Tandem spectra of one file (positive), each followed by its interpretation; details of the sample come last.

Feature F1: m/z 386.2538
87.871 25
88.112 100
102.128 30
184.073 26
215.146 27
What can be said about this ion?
Ion formula probably C20H36NO6+. This scan alone may not settle the call. Confidence 0.87. The spectrum may be mixed. Retention time: 2.7 min. Collision energy 30.
Fragment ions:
88.112 C5H14N+
102.128 C6H16N+
184.073 C9H12O4+•

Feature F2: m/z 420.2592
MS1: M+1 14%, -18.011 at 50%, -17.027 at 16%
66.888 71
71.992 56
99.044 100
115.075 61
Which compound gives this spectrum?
Ion formula probably C20H38NO8+. This scan alone may not settle the call. Confidence 0.89. Retention time: 2.8 min. Collision energy 30.
Fragment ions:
99.044 C5H7O2+
115.075 C6H11O2+

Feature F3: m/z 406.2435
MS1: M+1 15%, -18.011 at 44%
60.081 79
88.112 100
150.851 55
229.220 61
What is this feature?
Ion formula probably C19H36NO8+. This scan alone may not settle the call. Confidence 0.83. Retention time: 2.8 min. Collision energy 30.
Fragment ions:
60.081 C3H10N+
88.112 C5H14N+

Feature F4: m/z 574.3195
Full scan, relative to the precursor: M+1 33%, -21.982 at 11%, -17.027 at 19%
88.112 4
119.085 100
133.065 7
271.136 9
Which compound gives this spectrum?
Ranked ion formulas (unconfirmed): C32H48NO6S+ (score 0.79, explains 72%). Under C32H48NO6S+: peaks explained: 271.136 C14H23O3S+, 133.065 C9H9O+, 119.085 C9H11+, 88.112 C5H14N+. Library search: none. Retention time: 2.8 min. Collision energy 30.

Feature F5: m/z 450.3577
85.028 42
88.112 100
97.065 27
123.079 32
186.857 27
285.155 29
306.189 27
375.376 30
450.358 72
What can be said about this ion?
Ion formula probably C27H48NO4+. This scan alone may not settle the call. Confidence 0.71. The spectrum may be mixed. Retention time: 2.8 min. Collision energy 30.
Fragment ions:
85.028 C4H5O2+
88.112 C5H14N+
97.065 C6H9O+
123.079 C8H11O+
450.358 C27H48NO4+ precursor

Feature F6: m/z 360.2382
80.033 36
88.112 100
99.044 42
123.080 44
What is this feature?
Ion formula probably C18H34NO6+. This scan alone may not settle the call. Confidence 0.80. The spectrum may be mixed. Retention time: 2.8 min. Collision energy 30.
Fragment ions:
88.112 C5H14N+
99.044 C5H7O2+
123.080 C8H11O+

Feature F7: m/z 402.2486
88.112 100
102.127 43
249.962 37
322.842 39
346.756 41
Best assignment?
Ion formula probably C20H36NO7+. This ion alone may not settle the call. Confidence 0.80. The spectrum may be mixed. Retention time: 2.8 min. Collision energy 30.
Fragment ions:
88.112 C5H14N+
102.127 C6H16N+

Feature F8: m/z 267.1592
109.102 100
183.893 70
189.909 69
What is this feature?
The ion is C15H23O4+. This scan alone may not settle the call. The spectrum may be mixed. Retention time: 2.8 min. Collision energy 30.

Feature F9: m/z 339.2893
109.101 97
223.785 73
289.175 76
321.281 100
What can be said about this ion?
Ion formula probably C21H39O3+. This scan alone may not settle the call. The spectrum may be mixed. Retention time: 2.8 min. Collision energy 30.

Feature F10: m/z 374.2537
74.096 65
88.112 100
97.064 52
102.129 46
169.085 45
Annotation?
Ion formula probably C19H36NO6+. This scan alone may not settle the call. Confidence 0.87. The spectrum may be mixed. Retention time: 2.8 min. Collision energy 30.
Fragment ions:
74.096 C4H12N+
88.112 C5H14N+
97.064 C6H9O+
169.085 C9H13O3+

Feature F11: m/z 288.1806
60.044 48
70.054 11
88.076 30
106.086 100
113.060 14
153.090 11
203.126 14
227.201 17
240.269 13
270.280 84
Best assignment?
Ion formula probably C14H26NO5+. Confidence 0.76. The spectrum may be mixed. Retention time: 2.8 min. Collision energy 30.
Fragment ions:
60.044 C2H6NO+
88.076 C4H10NO+
106.086 C4H12NO2+
113.060 C6H9O2+
153.090 C9H13O2+

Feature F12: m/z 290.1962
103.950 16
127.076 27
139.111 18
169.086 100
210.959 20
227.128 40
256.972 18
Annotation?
Ion formula probably C14H28NO5+. This scan alone may not settle the call. Much of the strong signal is not assigned to this ion. The spectrum may be mixed. Retention time: 2.8 min. Collision energy 30.

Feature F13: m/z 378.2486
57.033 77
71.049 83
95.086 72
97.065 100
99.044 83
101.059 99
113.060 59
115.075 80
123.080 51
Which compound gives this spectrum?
C18H36NO7+; most likely C18H32O7 as [M+NH4]+. No structure assigned. Confidence 0.87. The spectrum may be mixed. Retention time: 2.8 min. Collision energy 30.
Fragment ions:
57.033 C3H5O+
71.049 C4H7O+
95.086 C7H11+
97.065 C6H9O+
99.044 C5H7O2+
101.059 C5H9O2+
113.060 C6H9O2+
115.075 C6H11O2+
123.080 C8H11O+

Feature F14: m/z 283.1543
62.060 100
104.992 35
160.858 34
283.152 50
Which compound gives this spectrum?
Ion formula probably C15H23O5+. This scan alone may not settle the call. Much of the strong signal is not assigned to this ion. The spectrum may be mixed. Retention time: 2.8 min. Collision energy 30.

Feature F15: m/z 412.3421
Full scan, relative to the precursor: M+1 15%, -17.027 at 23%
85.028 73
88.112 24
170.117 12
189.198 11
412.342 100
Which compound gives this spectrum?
Ion formula probably C24H46NO4+. Class: Fatty Acyls. Confidence 0.71. Retention time: 2.8 min. Collision energy 30.
Fragment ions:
85.028 C4H5O2+
88.112 C5H14N+
170.117 C9H16NO2+
412.342 C24H46NO4+ precursor

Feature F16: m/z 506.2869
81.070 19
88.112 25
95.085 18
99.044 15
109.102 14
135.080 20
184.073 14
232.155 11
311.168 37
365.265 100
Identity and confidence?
Small ions: 135.080 C9H11O+, 99.044 C5H7O2+, 95.085 C7H11+, 88.112 C5H14N+, 81.070 C6H9+. No confident formula. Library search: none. The spectrum may be mixed. Retention time: 2.8 min. Collision energy 30.

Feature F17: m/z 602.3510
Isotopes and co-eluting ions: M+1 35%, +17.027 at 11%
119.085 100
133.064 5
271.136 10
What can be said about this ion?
Small ions: 119.085 C9H11+. Ranked ion formulas (unconfirmed): C34H52NO6S+ (score 0.23, explains 61%). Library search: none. Retention time: 2.8 min. Collision energy 30.

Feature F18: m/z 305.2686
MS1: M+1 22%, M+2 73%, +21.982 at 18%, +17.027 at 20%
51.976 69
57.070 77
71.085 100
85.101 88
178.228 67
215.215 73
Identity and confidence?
C17H37O4+; most likely C17H36O4 as [M+H]+. No structure assigned. Confidence 0.74. Retention time: 2.8 min. Collision energy 30.
Fragment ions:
57.070 C4H9+
71.085 C5H11+
85.101 C6H13+
Chance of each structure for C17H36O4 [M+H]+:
0.12 2-[2-(2-undecoxyethoxy)ethoxy]ethanol, CCCCCCCCCCCOCCOCCOCCO
0.07 2-[2-[2-(8-methyldecoxy)ethoxy]ethoxy]ethanol, CCC(C)CCCCCCCOCCOCCOCCO
0.81 other

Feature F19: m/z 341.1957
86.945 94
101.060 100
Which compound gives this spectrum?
Ion formula probably C18H29O6+. This scan alone may not settle the call. Confidence 0.71. The spectrum may be mixed. Retention time: 2.8 min. Collision energy 30.
Fragment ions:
101.060 C5H9O2+

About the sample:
Sample origin: Caenorhabditis elegans
Acquired on: Thermo Orbitrap ID-X Tribrid
Time: day 1 adult
Material: whole worms (day 1 adults)
Method: positive mode lipidomics, C18
Genotype: wild type
Medium: NGM plates with OP50, 51 mM NaCl
This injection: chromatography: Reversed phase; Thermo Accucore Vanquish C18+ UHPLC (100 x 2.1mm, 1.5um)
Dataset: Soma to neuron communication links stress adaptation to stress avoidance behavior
